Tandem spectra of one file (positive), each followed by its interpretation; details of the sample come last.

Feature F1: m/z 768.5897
strong (>30%): 184.075
medium (5-30%): 86.095 137.137 140.114 180.136 185.069 203.165 [C11H23O3+] 287.233 330.761 341.295 342.258 370.902 378.912 450.770 513.046 551.496 578.709 587.865 589.042 628.538 [C37H75NO4P+ loss of C7H8O3] 631.770 728.512
Annotation: Best ion formula, uncertain: C44H83NO7P+. RT 7.0 min.

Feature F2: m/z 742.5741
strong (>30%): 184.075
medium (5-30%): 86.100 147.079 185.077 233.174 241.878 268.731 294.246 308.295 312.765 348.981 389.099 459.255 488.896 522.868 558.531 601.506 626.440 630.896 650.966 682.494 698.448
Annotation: Likely the lipid PC O-34:3 (C42H80NO7P, [M+H]+). RT 7.0 min.

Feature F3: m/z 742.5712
strong (>30%): 184.075
medium (5-30%): 111.122 116.996 125.002 135.003 141.161 149.016 182.072 184.116 184.166 216.055 216.932 285.087 [C13H18O5P+] 356.890 379.217 469.174 571.439 573.500 604.557 666.475 697.429 726.580
Annotation: Ion C42H81NO7P+, likely [M+H]+ of C42H80NO7P; structure open. RT 7.6 min.

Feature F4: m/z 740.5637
strong (>30%): 184.074
medium (5-30%): 75.946 120.971 124.996 132.981 137.009 146.998 166.875 175.123 185.078 212.838 233.023 336.170 373.192 [C22H30O3P+] 402.247 427.033 436.779 439.217 491.789 545.421 604.537 695.485
Annotation: A weak lead: PC O-34:4, C42H78NO7P, [M+H]+. This scan alone may not settle the call. RT 7.9 min.

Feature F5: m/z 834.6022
strong (>30%): 86.097 [C5H12N+] 184.073 780.550 [C44H79NO8P+ loss of C4H6]
medium (5-30%): 84.084 146.984 [C4H4O4P+] 185.068 206.908 207.999 250.187 276.929 291.972 296.192 478.339 490.668 491.267 515.912 576.491 630.539 656.478 [C40H67NO4P+ loss of C8H18O4] 696.519 764.468 781.535
Annotation: Best ion formula, uncertain: C48H85NO8P+. Class: Glycerophospholipids. RT 8.2 min.

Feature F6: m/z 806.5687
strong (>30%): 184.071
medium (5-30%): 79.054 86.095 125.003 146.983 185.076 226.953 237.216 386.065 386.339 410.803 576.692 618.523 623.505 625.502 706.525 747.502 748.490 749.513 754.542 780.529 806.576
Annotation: Best ion formula, uncertain: C46H81NO8P+. RT 8.3 min.

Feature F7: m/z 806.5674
strong (>30%): 184.075
medium (5-30%): 96.888 114.092 [C6H12NO+] 146.983 165.016 207.985 313.047 [C13H14O7P+] 361.259 391.345 [C25H45NO2+•] 464.338 [C27H46NO5+] 478.317 491.383 535.484 601.535 623.490 743.699 747.490 748.498 [C43H73O8P+•] 749.503 [C42H72NO8P+•] 750.485 804.537 806.556
Annotation: Likely the lipid PC 38:6 (C46H80NO8P, [M+H]+). RT 8.3 min.

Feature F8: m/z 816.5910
strong (>30%): 184.074
medium (5-30%): 111.117 [C8H15+] 119.086 [C9H11+] 138.050 146.980 184.124 185.072 186.073 391.025 429.945 507.884 630.542 647.438 696.467 755.504 756.529 [C45H75NO6P+ loss of C3H8O] 757.523 758.567 759.571 [C46H80O6P+ loss of C2H3NO] 760.582 813.579 814.557
Annotation: Best ion formula, uncertain: C48H83NO7P+. RT 8.6 min.

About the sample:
Mass spectrometer: maXis
Sample metadata: method: C18 reversed-phase, positive ESI, maXis qTOF; run type: blank
Data set: Cross Sectional CF Sputum Samples
